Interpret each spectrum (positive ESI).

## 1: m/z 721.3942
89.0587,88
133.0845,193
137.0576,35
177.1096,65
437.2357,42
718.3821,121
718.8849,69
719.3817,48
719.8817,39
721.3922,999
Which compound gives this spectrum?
Fragments with one fitting formula: 89.0587 C4H9O2+. Often a marker: 89.0587 (polyethylene glycol unit); isomers are possible. Observed at 4.5 min.

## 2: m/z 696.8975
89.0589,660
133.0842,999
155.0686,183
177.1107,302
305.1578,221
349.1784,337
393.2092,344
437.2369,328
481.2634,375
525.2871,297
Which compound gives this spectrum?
Fragments with one fitting formula: 89.0589 C4H9O2+. Often a marker: 89.0589 (polyethylene glycol unit); isomers are possible. Observed at 4.5 min.

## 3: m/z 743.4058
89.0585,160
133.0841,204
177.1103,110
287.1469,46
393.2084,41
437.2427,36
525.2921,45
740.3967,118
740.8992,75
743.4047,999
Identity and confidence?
Fragments with one fitting formula: 89.0585 C4H9O2+. Often a marker: 89.0585 (polyethylene glycol unit); isomers are possible. Observed at 4.5 min.

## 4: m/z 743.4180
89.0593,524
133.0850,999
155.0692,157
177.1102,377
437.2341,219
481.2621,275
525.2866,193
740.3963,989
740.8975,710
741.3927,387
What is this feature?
Fragments with one fitting formula: 89.0593 C4H9O2+. Often a marker: 89.0593 (polyethylene glycol unit); isomers are possible. Observed at 4.5 min.

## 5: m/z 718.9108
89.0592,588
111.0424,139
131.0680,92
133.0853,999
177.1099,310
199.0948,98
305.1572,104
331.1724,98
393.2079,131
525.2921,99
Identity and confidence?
Fragments with one fitting formula: 89.0592 C4H9O2+. Often a marker: 89.0592 (polyethylene glycol unit); isomers are possible. Observed at 4.5 min.

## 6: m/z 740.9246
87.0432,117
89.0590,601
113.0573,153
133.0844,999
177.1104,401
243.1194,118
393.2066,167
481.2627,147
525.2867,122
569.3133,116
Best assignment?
Fragments with one fitting formula: 89.0590 C4H9O2+, 87.0432 C4H7O2+. Often a marker: 89.0590 (polyethylene glycol unit); isomers are possible. Observed at 4.5 min.

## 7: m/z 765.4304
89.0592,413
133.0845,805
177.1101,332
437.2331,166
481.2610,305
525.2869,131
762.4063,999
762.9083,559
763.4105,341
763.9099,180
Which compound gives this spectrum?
Fragments with one fitting formula: 89.0592 C4H9O2+. Often a marker: 89.0592 (polyethylene glycol unit); isomers are possible. Observed at 4.6 min.

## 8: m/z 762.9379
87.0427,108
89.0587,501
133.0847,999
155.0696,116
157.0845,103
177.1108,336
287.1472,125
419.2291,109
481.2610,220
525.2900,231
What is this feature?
Fragments with one fitting formula: 89.0587 C4H9O2+, 87.0427 C4H7O2+. Often a marker: 89.0587 (polyethylene glycol unit); isomers are possible. Observed at 4.6 min.

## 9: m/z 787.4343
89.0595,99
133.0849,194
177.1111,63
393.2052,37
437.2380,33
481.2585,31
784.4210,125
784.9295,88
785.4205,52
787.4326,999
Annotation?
Fragments with one fitting formula: 89.0595 C4H9O2+. Often a marker: 89.0595 (polyethylene glycol unit); isomers are possible. Observed at 4.6 min.

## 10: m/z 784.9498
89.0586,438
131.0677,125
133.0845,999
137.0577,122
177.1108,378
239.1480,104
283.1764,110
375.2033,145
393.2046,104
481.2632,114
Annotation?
Fragments with one fitting formula: 89.0586 C4H9O2+. Often a marker: 89.0586 (polyethylene glycol unit); isomers are possible. Observed at 4.6 min.

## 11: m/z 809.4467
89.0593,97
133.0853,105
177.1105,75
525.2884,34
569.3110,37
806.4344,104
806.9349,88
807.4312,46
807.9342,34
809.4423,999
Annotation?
Fragments with one fitting formula: 89.0593 C4H9O2+. Often a marker: 89.0593 (polyethylene glycol unit); isomers are possible. Observed at 4.6 min.

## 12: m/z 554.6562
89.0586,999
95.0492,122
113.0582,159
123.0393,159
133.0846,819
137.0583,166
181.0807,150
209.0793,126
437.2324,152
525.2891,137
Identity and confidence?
Fragments with one fitting formula: 89.0586 C4H9O2+. Often a marker: 89.0586 (polyethylene glycol unit); isomers are possible. Observed at 4.7 min.

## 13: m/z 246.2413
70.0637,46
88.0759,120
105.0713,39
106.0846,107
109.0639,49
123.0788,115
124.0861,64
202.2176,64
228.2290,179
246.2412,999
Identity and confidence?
Tentative composition C14H32NO2+. Estimated probability 0.71. Observed at 5.1 min.
Peaks:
- 246.2412 C14H32NO2+ (precursor)
- 228.2290 C14H30NO+ (H2O lost)
- 106.0846 C4H12NO2+ (C10H20 lost)
- 88.0759 C4H10NO+ (C10H22O lost)
- 70.0637 C4H8N+ (C10H24O2 lost)
Candidates, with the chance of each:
- Myristic acid, CCCCCCCCCCCCCC(=O)O as [M+NH4]+: 30%
- 2-[decyl(2-hydroxyethyl)amino]ethanol, CCCCCCCCCCN(CCO)CCO as [M+H]+: 8%
- something else: 62%

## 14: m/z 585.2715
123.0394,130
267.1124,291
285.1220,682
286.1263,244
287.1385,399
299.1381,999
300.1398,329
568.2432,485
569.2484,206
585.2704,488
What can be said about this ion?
Tentative composition C33H37N4O6+. Likely class: Tetrapyrroles and derivatives. Estimated probability 0.69. Observed at 5.3 min.
Peaks:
- 585.2704 C33H37N4O6+ (precursor)
- 568.2432 C33H34N3O6+ (NH3 lost)
Candidates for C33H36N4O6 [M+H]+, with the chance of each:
- C=CC1=C(C)C(=O)NC1=Cc1[nH]c(Cc2[nH]c(C=C3N=C4OCCC4=C3C)c(C)c2CCC(=O)O)c(CCC(=O)O)c1C: 14%
- C=C=c1c(C)c(O)[nH]c1=Cc1[nH]c(Cc2[nH]c(C=c3[nH]c(O)c(C)c3=C=C)c(C)c2CCC(=O)O)c(CCC(=O)O)c1C: 13%
- Lumirubin, C=CC1=C(C)C(=Cc2[nH]c(CC3=C(CCC(=O)O)C4(C)CC=C5C(=CC4=N3)NC(=O)C5C)c(CCC(=O)O)c2C)NC1=O: 11%
- CC=C1C(=Cc2[nH]c(C=c3[nH]c4c(c3CCC(=O)O)CCC3=C(CC)C(=O)N=C3C=4)c(CCC(=O)O)c2C)NC(=O)C1C: 4%
- something else: 58%

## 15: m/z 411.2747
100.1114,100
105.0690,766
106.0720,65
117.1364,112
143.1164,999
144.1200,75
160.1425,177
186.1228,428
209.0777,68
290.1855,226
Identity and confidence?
Likely CC(NC(=O)NCCCCCCNC(=O)NC(C)c1ccccc1)c1ccccc1 (C24H34N4O2, [M+H]+). Likely class: Benzene and substituted derivatives. Estimated probability 0.77. Observed at 5.8 min.
Peaks:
- 186.1228 C8H16N3O2+
- 160.1425 C7H18N3O+
- 143.1164 C7H15N2O+
- 117.1364 C6H17N2+
- 105.0690 C8H9+ (piece *C(C)c1ccccc1)
- 100.1114 C6H14N+
Candidates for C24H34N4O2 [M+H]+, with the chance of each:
- CC(NC(=O)NCCCCCCNC(=O)NC(C)c1ccccc1)c1ccccc1: 77%
- something else: 23%

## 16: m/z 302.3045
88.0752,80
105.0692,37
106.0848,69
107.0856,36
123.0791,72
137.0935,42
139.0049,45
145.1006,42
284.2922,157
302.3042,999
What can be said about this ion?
Composition C18H40NO2+; not identified further. Observed at 6.5 min.

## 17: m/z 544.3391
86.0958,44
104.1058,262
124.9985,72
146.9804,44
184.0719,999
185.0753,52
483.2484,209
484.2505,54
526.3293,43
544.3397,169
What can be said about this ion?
Probably LPC 20:4, C28H50NO7P, as [M+H]+. Estimated probability 0.73. Observed at 6.8 min.
Peaks:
- 544.3397 C28H51NO7P+ (precursor)
- 526.3293 C28H49NO6P+ (H2O lost)
- 184.0719 C5H15NO4P+
- 124.9985 C2H6O4P+
- 104.1058 C5H14NO+
- 86.0958 C5H12N+

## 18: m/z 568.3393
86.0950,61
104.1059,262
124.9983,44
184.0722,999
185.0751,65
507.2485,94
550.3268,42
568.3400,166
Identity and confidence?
Probably LPC 22:6, C30H50NO7P, as [M+H]+. Estimated probability 0.83. Observed at 6.8 min.
Peaks:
- 568.3400 C30H51NO7P+ (precursor)
- 550.3268 C30H49NO6P+ (H2O lost)
- 124.9983 C2H6O4P+
- 104.1059 C5H14NO+
- 86.0950 C5H12N+

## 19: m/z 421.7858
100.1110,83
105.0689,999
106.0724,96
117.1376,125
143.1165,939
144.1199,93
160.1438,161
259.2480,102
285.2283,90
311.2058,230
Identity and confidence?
Fragments with one fitting formula: 160.1438 C7H18N3O+, 117.1376 C6H17N2+, 100.1110 C6H14N+. Observed at 6.9 min.

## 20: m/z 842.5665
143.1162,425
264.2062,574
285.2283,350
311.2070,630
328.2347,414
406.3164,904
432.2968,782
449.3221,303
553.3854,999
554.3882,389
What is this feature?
Unknown. Observed at 6.9 min.

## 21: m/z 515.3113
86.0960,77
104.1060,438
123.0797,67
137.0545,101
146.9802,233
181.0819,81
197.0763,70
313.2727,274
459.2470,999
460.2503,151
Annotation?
Mass differences fit C4H8 to 459.2470. Fragments with one fitting formula: 104.1060 C5H14NO+, 86.0960 C5H12N+. Often a marker: 104.1060 (choline); isomers are possible. Tentative formulas, best first: C29H43N2O6+ (score 0.17, explains 93%). Observed at 7.0 min.

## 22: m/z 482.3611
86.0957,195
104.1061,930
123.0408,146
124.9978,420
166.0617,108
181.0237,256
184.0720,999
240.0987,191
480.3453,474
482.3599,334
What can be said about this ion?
Probably LPC O-16:0, C24H52NO6P, as [M+H]+. Estimated probability 0.71. Observed at 7.2 min.
Peaks:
- 482.3599 C24H53NO6P+ (precursor)
- 184.0720 C5H15NO4P+
- 181.0237 C5H10O5P+
- 166.0617 C5H13NO3P+
- 124.9978 C2H6O4P+
- 104.1061 C5H14NO+
- 86.0957 C5H12N+

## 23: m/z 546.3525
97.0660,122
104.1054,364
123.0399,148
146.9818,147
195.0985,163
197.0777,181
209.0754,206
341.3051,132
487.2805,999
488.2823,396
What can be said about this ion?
Tentative composition C26H54NNaO7P+. Likely class: Glycerophospholipids. Estimated probability 0.84. Observed at 7.7 min.
Peaks:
- 104.1054 C5H14NO+

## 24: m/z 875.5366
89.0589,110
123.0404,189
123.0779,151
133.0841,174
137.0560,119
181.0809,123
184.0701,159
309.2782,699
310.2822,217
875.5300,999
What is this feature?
Fragments with one fitting formula: 89.0589 C4H9O2+. Often a marker: 89.0589 (polyethylene glycol unit); isomers are possible. Observed at 8.1 min.

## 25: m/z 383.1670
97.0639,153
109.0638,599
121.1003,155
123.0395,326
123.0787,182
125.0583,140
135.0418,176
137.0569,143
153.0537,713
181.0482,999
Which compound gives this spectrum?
Tentative composition C19H27O8+. The call may need more than this one scan. Estimated probability 0.59. Observed at 8.4 min.
Peaks:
- 181.0482 C9H9O4+
- 153.0537 C8H9O3+
- 135.0418 C8H7O2+
- 125.0583 C7H9O2+
- 121.1003 C9H13+
- 109.0638 C7H9O+
- 97.0639 C6H9O+

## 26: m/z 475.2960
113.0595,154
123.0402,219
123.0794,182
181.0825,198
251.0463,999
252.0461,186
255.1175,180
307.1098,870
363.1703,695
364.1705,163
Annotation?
Tentative composition C28H44O4P+. This scan alone may not settle the call. Observed at 8.4 min.

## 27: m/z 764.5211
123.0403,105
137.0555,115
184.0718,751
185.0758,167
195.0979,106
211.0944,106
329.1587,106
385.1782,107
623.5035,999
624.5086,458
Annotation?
Tentative composition C43H75NO8P+. Likely class: Glycerophospholipids. Estimated probability 0.85. Observed at 8.5 min.
Peaks:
- 623.5035 C41H67O4+ (C2H8NO4P lost)
- 211.0944 C11H15O4+
- 184.0718 C5H15NO4P+

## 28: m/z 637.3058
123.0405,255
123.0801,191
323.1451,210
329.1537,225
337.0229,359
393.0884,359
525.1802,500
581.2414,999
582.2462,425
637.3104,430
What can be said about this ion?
Mass differences fit C4H8 to 581.2414. Observed at 8.7 min.

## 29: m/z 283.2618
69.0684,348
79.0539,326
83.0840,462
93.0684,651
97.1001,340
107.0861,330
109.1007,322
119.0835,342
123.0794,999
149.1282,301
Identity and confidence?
C18H35O2+; most likely C18H34O2 as [M+H]+. No structure assigned. Estimated probability 0.84. Observed at 8.9 min.
Peaks:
- 119.0835 C9H11+ (C9H24O2 lost)
- 109.1007 C8H13+ (C10H22O2 lost)
- 107.0861 C8H11+ (C10H24O2 lost)
- 97.1001 C7H13+ (C11H22O2 lost)
- 93.0684 C7H9+ (C11H26O2 lost)
- 83.0840 C6H11+
- 79.0539 C6H7+
- 69.0684 C5H9+

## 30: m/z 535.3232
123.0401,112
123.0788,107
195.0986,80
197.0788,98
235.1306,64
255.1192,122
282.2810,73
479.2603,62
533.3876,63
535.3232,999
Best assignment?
Tentative composition C28H48NaO8+. Another ion of the same compound would help confirm this. Estimated probability 0.66. Observed at 9.1 min.
Peaks:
- 535.3232 C28H48NaO8+ (precursor)
- 479.2603 C24H40NaO8+ (C4H8 lost)

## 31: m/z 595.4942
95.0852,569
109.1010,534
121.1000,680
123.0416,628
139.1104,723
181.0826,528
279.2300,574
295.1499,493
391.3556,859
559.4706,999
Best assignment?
Tentative composition C36H67O6+. The call may need more than this one scan. Estimated probability 0.60. Observed at 9.4 min.
Peaks:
- 559.4706 C36H63O4+ (2 H2O lost)
- 391.3556 C26H47O2+
- 295.1499 C16H23O5+
- 279.2300 C18H31O2+
- 139.1104 C9H15O+
- 121.1000 C9H13+
- 109.1010 C8H13+
- 95.0852 C7H11+

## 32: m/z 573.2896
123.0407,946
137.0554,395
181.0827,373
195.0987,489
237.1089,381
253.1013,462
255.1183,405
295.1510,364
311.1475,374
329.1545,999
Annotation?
No confident match or formula. Observed at 9.5 min.

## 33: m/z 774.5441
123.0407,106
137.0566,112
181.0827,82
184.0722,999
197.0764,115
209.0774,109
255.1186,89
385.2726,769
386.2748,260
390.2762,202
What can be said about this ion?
Tentative composition C45H77NO7P+. Likely class: Glycerophospholipids. Estimated probability 0.90. Observed at 9.6 min.
Peaks:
- 385.2726 C25H37O3+

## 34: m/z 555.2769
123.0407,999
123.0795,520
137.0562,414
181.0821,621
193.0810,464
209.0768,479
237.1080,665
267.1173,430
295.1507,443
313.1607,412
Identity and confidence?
Tentative formulas, best first: C26H44NaO11+ (score 0.11, explains 100%). Observed at 9.7 min.

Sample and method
Organism listed for the study: Homo sapiens
MS platform: maXis
Sample: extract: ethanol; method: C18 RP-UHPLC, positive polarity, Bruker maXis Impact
Project: CIAO C18-LC-MS/MS Positive Polarity
